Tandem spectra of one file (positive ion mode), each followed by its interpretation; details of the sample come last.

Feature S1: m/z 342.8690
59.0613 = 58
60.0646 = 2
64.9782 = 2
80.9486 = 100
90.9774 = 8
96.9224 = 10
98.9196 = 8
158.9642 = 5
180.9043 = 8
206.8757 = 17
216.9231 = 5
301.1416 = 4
Likely inorganic or metal-containing ion. (p = 0.65). tR 0.7 min.

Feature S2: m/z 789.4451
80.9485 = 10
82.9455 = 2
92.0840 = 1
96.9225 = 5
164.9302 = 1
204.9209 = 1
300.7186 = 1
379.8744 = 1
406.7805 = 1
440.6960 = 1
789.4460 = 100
Tentative composition C34H70NaO18+. Another ion of the same compound would help confirm this. tR 0.8 min.

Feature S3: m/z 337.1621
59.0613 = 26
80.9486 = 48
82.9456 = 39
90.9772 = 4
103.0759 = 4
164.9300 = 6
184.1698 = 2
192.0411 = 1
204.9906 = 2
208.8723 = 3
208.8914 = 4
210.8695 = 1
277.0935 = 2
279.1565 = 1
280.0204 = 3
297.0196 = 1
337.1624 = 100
Fragments with one fitting formula: 103.0759 C5H11O2+, 59.0613 C2H7N2+. tR 0.8 min.

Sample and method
Organism: Homo sapiens
Preparation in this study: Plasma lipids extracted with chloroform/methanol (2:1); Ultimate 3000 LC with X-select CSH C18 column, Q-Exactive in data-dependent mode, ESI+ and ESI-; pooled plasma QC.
Sample metadata: extract: chloroform/methanol (2:1); method: positive mode (ESI+); material: plasma
Project: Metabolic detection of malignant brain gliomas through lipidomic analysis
